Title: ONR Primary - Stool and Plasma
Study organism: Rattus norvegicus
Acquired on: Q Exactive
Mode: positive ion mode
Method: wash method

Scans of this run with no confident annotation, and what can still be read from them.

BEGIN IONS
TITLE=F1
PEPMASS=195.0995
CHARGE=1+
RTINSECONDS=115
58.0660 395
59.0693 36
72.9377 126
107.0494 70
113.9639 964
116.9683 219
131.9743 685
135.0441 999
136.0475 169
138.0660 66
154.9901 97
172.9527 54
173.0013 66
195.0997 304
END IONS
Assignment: No formula scored well. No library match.

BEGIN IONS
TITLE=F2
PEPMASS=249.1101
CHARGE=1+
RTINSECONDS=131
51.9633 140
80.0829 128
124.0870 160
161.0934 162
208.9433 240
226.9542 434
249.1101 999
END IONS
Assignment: The ion is C12H18NaO4+. This ion alone may not settle the call.

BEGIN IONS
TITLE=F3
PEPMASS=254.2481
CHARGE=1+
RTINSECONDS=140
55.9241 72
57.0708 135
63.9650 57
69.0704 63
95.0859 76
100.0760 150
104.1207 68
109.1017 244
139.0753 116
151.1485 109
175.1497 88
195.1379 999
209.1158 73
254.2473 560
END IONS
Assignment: No formula scored well. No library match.

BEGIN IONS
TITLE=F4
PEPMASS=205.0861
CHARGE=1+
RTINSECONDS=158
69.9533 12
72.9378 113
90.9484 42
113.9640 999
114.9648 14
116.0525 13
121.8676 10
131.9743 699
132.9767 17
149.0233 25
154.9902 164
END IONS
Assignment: Ion formula probably C12H13O3+. The call may need more than this one scan. Much of the strong signal is not assigned to this ion.

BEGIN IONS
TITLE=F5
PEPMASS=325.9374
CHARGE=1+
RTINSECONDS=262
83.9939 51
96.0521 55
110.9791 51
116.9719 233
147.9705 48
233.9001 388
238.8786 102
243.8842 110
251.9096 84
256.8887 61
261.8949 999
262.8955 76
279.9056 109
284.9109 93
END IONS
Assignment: Likely inorganic or metal-containing ion. Confidence 0.80.

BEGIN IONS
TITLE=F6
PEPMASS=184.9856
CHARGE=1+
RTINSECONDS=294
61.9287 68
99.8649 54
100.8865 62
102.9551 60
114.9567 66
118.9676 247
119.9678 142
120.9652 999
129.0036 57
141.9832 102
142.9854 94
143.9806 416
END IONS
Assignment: Likely inorganic or metal-containing ion. Confidence 0.80.

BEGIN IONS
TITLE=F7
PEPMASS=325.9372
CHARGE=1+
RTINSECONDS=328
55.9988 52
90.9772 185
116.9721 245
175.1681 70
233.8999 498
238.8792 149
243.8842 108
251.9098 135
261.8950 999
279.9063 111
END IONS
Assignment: Likely inorganic or metal-containing ion. Confidence 0.80.

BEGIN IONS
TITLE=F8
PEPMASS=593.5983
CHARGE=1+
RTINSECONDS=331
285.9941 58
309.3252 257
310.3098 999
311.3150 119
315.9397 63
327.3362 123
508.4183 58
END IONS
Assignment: Ion formula probably C38H77N2O2+. The call may need more than this one scan.

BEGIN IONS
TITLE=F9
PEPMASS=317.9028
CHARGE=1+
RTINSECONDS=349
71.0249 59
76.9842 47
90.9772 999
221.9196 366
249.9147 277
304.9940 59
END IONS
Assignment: Likely inorganic or metal-containing ion. Confidence 0.80.

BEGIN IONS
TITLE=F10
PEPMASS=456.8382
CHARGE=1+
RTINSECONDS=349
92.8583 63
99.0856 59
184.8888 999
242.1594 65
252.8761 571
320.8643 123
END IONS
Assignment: Likely inorganic or metal-containing ion. Confidence 0.80.

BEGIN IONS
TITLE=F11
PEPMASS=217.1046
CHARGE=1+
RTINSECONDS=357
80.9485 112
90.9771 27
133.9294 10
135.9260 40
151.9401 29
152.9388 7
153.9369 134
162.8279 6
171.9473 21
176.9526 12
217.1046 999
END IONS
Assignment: Likely inorganic or metal-containing ion. Confidence 0.80.

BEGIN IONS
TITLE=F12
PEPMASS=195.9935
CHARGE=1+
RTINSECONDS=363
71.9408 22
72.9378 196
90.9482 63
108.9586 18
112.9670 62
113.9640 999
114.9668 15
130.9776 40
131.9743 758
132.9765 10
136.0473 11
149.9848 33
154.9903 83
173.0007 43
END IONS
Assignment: Likely inorganic or metal-containing ion. Confidence 0.80.

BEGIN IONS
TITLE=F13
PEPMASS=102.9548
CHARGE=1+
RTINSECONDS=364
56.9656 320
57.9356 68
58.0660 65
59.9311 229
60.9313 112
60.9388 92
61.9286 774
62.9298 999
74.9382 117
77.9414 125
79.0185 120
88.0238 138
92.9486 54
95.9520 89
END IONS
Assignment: Likely inorganic or metal-containing ion. Confidence 0.80.

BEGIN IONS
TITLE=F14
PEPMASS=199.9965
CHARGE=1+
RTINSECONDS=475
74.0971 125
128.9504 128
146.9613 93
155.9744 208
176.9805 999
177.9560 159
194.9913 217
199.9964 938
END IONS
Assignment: Likely inorganic or metal-containing ion. Confidence 0.80.

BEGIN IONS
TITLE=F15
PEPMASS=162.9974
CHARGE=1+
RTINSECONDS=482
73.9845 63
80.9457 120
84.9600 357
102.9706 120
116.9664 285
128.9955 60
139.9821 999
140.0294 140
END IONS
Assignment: Likely inorganic or metal-containing ion. Confidence 0.80.

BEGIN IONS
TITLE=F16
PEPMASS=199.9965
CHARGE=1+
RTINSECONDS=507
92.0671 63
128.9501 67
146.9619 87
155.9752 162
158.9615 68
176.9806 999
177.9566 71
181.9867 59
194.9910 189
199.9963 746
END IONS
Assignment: Likely inorganic or metal-containing ion. Confidence 0.80.

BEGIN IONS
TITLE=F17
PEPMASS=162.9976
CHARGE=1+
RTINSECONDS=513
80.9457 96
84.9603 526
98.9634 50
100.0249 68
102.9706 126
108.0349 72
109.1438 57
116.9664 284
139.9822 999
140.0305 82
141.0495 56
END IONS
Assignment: Likely inorganic or metal-containing ion. Confidence 0.80.

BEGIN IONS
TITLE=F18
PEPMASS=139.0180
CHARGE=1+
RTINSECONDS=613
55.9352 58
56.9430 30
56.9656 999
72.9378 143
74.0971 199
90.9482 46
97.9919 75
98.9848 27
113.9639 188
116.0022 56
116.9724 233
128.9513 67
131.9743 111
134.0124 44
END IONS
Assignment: Likely inorganic or metal-containing ion. Confidence 0.80.

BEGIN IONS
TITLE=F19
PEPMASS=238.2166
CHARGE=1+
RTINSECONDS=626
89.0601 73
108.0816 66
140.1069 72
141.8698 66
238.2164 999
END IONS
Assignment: Ion formula probably C15H28NO+.

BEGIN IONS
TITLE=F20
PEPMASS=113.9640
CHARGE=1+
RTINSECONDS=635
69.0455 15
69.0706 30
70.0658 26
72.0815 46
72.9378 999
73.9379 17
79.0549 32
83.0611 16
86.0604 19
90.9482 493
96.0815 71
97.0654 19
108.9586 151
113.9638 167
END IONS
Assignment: Likely iron adduct ion: FeC2H4NO+. Confidence 0.97.

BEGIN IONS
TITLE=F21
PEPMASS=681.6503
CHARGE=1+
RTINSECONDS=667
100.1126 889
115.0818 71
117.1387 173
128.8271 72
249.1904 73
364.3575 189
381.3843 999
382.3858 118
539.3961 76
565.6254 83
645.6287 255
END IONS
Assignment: Tentatively CCCCCCC(O)CCCCCCCCCCC(=O)NCCCCCCNC(=O)CCCCCCCCCCC(O)CCCCCC or a related isomer (C42H84N2O4, [M+H]+). Confidence 0.57.
Possible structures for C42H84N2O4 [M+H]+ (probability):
  CCCCCCC(O)CCCCCCCCCCC(=O)NCCCCCCNC(=O)CCCCCCCCCCC(O)CCCCCC (0.57)
  something else (0.43)
Peak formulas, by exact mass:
  381.3843 = C24H49N2O+
  364.3575 = C24H46NO+
  117.1387 = C6H17N2+
  100.1126 = C6H14N+

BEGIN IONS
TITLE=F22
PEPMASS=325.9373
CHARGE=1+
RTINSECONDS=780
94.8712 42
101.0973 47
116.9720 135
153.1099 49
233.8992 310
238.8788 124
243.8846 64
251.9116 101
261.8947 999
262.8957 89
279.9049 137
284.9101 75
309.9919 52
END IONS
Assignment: Likely inorganic or metal-containing ion. Confidence 0.80.

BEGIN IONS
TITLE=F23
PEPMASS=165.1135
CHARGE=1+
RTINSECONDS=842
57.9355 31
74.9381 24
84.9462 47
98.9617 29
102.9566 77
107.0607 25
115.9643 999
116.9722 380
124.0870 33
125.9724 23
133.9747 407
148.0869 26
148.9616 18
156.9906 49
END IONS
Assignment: Ion formula probably C8H13N4+. This scan alone may not settle the call. Much of the strong signal is not assigned to this ion.

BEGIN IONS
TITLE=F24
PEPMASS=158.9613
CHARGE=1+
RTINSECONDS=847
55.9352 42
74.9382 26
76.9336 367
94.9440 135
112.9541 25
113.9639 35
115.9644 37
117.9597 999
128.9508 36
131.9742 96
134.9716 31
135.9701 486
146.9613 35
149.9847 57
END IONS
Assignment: Likely inorganic or metal-containing ion. Confidence 0.80.

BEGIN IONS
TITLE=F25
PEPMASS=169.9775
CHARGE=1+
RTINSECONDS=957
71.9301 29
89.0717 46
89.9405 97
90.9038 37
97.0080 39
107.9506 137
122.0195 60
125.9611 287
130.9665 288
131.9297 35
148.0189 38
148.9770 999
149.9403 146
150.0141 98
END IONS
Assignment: Likely inorganic or metal-containing ion. Confidence 0.80.
